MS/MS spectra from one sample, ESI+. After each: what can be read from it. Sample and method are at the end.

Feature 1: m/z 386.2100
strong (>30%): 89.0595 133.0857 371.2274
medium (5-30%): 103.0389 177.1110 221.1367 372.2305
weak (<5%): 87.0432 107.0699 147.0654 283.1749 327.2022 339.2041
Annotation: Likely magnesium adduct ion: MgC13H34N2O9+. (p = 0.74). RT = 150 s

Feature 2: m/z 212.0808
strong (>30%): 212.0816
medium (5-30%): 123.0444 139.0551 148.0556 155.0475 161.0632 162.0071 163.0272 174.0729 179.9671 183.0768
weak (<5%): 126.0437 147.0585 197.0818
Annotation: Tentative composition C12H10N3O+. This scan alone may not settle the call. RT = 150 s

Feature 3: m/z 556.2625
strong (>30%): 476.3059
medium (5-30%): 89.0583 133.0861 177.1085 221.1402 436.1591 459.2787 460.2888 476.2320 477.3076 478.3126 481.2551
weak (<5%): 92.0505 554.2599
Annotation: Tentative composition C20H46NO14S+. This spectrum alone may not be enough to confirm it. RT = 150 s

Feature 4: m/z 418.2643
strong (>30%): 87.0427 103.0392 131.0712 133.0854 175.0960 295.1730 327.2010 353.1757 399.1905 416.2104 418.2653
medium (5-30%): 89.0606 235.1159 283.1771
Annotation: Precursor loses C3H9NO2 to 327.2010. Low-mass fragments fit 103.0392 C4H7O3+. Formula: undetermined. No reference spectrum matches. RT = 152 s

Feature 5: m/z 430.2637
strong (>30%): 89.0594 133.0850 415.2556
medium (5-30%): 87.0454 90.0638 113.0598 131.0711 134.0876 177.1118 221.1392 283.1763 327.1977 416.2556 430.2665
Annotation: Low-mass fragments fit 113.0598 C6H9O2+, 89.0594 C4H9O2+. Ranked ion formulas (unconfirmed): C18H40NO10+, score 0.24. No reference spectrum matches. RT = 153 s

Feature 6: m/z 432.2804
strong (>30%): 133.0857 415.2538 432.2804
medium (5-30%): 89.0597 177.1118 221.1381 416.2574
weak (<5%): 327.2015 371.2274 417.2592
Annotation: Likely Nonaethylene glycol, OCCOCCOCCOCCOCCOCCOCCOCCOCCO (C18H38O10, [M+NH4]+). (p = 0.87). RT = 153 s.
Peak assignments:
89.0597 = C4H9O2+ (*CCOCCO)
221.1381 = C10H21O5+ (*CCOCCOCCOCCOCCO)
415.2538 = C18H39O10+ (NH3 lost)
432.2804 = C18H42NO10+ precursor
Ranked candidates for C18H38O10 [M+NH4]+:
Nonaethylene glycol, OCCOCCOCCOCCOCCOCCOCCOCCOCCO (0.87)
other (0.13)

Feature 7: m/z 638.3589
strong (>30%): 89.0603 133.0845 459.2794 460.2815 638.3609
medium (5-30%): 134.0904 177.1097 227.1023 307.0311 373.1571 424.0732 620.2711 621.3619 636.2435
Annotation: The ion is C26H56NO16+. This scan alone may not settle the call. RT = 153 s

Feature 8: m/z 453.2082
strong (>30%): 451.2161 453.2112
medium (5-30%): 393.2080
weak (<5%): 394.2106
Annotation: Tentative composition C18H38KO10+. Another ion of the same compound would help confirm this. Much of the strong signal is not assigned to this ion. RT = 155 s

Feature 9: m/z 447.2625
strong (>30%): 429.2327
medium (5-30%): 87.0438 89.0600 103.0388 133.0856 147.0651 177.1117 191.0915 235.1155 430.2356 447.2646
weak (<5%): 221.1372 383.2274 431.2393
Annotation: Low-mass fragments fit 103.0388 C4H7O3+, 89.0600 C4H9O2+, 87.0438 C4H7O2+. Formula: undetermined. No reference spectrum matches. RT = 158 s

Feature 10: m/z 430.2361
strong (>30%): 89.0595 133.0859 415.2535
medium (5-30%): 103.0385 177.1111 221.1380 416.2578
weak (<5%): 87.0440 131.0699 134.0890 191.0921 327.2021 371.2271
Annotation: Low-mass fragments fit 103.0385 C4H7O3+, 89.0595 C4H9O2+. Formula: undetermined. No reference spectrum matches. RT = 158 s

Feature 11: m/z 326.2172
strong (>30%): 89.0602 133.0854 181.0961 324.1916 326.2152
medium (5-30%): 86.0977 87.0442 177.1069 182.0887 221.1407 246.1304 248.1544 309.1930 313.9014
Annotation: Tentative composition C14H32NO7+. RT = 158 s

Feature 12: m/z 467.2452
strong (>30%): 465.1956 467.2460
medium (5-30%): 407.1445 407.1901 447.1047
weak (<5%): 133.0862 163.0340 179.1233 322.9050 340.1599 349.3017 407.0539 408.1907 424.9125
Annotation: Tentative composition C19H40NaO11+. Another ion of the same compound would help confirm this. RT = 159 s

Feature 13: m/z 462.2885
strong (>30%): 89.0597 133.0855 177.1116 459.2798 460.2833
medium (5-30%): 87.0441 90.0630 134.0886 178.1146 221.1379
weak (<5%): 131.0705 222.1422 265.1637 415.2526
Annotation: Likely formula C19H40O11 ([M+NH4]+, ion C19H44NO11+). This scan alone may not settle the call. (p = 0.81). RT = 160 s.
Peak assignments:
87.0441 = C4H7O2+
89.0597 = C4H9O2+
221.1379 = C10H21O5+
Ranked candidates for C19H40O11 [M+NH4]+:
OCCOCCOCCOCCOCCOCCOCCOCCOCCOCO (0.20)
COC(O)COCCOCCOCCOCCOCCOCCOCCOCCO (0.03)
other (0.77)

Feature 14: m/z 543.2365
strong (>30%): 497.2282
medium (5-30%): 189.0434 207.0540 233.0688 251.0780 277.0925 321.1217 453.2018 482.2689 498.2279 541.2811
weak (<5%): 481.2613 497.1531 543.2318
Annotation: Precursor loses CH2O2 to 497.2282. Ranked ion formulas (unconfirmed): C25H39N2O9S+, score 0.23. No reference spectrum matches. RT = 161 s

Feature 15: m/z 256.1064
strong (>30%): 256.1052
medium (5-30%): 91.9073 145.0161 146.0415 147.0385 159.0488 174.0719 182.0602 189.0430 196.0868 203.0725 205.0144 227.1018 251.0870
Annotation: Formula: undetermined. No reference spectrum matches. RT = 163 s

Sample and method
Species: Homo sapiens
Mass spectrometer: maXis impact HD
Extract: 90% ethanol-water
Method: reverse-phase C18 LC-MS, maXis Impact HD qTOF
Material: stool (fecal swab)
Project: American Gut Phase 1 - Metabolomics
